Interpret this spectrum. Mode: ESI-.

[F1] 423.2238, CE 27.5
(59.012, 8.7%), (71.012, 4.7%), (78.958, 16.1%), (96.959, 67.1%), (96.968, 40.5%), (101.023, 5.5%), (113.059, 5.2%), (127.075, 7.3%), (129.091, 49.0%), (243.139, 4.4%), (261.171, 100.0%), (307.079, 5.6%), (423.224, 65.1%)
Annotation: Tentative composition C19H35O10-.

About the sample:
Source given for the study: Ginkgo biloba
MS platform: Q Exactive
Study: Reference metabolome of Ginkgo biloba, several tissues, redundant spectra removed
